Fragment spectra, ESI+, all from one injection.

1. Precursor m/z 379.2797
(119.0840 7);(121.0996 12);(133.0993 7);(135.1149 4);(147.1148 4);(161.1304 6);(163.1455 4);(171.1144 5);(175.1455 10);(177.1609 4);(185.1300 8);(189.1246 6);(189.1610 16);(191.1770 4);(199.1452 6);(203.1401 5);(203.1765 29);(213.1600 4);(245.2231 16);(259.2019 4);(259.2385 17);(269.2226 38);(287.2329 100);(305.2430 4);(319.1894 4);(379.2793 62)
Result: Candidate ion formulas, none certain: C18H39N2O6+ 0.12. RT = 22.6 min

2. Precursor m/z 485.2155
(215.2043 4);(241.1825 12);(271.2056 10) <C19H27O+>;(335.2194 10);(429.1504 100) <C21H26NaO8+ (C4H8 lost)>;(443.2707 14);(467.0341 7);(476.5077 7)
Result: Best ion formula, uncertain: C25H34NaO8+. RT = 22.7 min

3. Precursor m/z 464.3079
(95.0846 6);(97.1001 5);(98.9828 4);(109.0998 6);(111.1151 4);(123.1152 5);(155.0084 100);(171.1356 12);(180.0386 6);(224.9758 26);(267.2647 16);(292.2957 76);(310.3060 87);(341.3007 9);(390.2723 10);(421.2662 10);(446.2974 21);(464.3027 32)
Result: Precursor loses H2O to 446.2974. Low-mass fragments fit 95.0846 C7H11+. RT = 24.6 min

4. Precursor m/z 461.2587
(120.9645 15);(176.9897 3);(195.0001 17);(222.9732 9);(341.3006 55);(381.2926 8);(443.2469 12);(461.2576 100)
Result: Precursor loses H2O to 443.2469, HPO3 to 381.2926. RT = 24.7 min

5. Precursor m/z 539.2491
(159.0615 35) <C8H9F2O+>;(175.0019 11);(231.0443 28);(253.0963 16);(483.2224 100);(521.4628 5)
Result: Likely Siponimod, CCc1cc(C(C)=NOCc2ccc(C3CCCCC3)c(C(F)(F)F)c2)ccc1CN1CC(C(=O)O)C1 (C29H35F3N2O3, [M+Na]+). This scan alone may not settle the call. RT = 25.1 min.
Candidates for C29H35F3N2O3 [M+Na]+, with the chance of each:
  Siponimod, CCc1cc(C(C)=NOCc2ccc(C3CCCCC3)c(C(F)(F)F)c2)ccc1CN1CC(C(=O)O)C1, p=0.89
  none of these, p=0.11

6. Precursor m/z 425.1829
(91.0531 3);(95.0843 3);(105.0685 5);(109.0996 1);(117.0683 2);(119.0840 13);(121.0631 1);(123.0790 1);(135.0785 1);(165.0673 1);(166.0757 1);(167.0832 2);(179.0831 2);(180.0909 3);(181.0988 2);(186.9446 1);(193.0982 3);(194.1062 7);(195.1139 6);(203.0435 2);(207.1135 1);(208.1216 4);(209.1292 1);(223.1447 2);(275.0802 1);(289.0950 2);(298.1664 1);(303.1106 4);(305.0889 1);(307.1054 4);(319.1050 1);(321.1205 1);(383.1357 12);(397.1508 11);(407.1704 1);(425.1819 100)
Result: Precursor loses C2H4 to 397.1508, C3H6 to 383.1357. Candidate ion formulas, none certain: C16H36NaO7P2+ 0.72. If right, neutral C16H36O7P2, [M+Na]+. Assuming C16H36NaO7P2+: assigned ions: 407.1704 C16H34NaO6P2+, 397.1508 C14H32NaO7P2+, 383.1357 C13H30NaO7P2+, 203.0435 C6H13NaO4P+, 123.0790 C6H12NaO+. RT = 25.3 min

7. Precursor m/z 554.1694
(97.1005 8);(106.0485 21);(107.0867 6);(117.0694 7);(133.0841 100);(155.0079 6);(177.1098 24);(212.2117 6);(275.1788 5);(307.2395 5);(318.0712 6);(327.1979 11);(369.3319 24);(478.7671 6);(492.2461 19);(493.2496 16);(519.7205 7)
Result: Low-mass fragments fit 117.0694 C9H9+, 97.1005 C7H13+. RT = 25.3 min

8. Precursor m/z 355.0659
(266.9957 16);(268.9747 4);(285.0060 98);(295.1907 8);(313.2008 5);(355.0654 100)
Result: Likely siloxane background ion. This scan alone may not settle the call. RT = 25.6 min

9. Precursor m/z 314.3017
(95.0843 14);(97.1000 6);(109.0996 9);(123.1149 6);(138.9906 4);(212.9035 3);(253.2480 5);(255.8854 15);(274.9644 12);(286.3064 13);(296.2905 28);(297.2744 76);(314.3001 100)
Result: Precursor loses NH3 to 297.2744, H2O to 296.2905, CO to 286.3064. RT = 25.8 min

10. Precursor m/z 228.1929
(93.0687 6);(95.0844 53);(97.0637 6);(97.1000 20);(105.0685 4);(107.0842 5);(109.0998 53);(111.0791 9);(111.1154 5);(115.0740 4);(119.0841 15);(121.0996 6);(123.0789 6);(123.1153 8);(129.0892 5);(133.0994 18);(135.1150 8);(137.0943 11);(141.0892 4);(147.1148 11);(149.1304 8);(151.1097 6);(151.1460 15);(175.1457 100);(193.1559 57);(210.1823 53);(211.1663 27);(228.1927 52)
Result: Precursor loses NH3 to 211.1663, H2O to 210.1823, H2O + NH3 to 193.1559. RT = 26.7 min

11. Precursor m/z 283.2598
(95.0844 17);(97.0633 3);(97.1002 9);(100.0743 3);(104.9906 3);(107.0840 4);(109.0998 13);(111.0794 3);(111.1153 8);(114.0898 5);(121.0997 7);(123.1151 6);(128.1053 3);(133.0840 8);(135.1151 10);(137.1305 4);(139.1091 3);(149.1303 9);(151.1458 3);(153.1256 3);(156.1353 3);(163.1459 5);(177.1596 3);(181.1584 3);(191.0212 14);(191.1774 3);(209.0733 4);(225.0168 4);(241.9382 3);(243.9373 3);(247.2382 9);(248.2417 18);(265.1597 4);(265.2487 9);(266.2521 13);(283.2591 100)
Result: Precursor loses H2O to 265.2487, 2 H2O to 247.2382. RT = 28.7 min

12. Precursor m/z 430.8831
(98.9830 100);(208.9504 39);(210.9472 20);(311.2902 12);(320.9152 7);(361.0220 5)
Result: Likely inorganic or metal-containing ion. RT = 29.8 min

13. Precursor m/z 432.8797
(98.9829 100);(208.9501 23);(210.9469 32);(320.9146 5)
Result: Likely inorganic or metal-containing ion. RT = 30.1 min

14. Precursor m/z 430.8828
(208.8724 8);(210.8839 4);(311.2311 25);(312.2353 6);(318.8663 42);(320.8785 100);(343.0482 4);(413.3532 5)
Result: Likely inorganic or metal-containing ion. This scan alone may not settle the call. RT = 30.9 min

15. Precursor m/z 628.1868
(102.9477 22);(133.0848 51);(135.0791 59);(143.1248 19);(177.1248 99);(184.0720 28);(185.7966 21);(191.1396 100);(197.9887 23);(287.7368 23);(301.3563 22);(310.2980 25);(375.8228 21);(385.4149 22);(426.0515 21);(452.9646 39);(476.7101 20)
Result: Best ion formula, uncertain: C27H34NO16+. This scan alone may not settle the call. RT = 30.9 min

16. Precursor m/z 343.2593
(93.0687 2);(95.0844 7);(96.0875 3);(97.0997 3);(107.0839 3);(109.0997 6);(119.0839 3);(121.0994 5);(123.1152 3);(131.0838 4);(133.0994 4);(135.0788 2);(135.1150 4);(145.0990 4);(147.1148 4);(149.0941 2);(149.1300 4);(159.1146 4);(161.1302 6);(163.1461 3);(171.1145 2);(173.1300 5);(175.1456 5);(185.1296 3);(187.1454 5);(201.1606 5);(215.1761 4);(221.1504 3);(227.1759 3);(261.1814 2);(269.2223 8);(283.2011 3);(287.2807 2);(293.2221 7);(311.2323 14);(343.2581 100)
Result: Precursor loses CH4O to 311.2323. RT = 31.3 min

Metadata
Organism or sample type: Homo sapiens
Acquired on: LTQ Orbitrap Velos
Time: 7 h
Extract: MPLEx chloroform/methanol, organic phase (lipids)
Strain: Calu-3
Treatment: pandemic H1N1 influenza virus (Cal04)
Method: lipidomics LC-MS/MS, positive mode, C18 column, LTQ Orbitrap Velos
Material: cultured lung cells, lipid extract
Dataset: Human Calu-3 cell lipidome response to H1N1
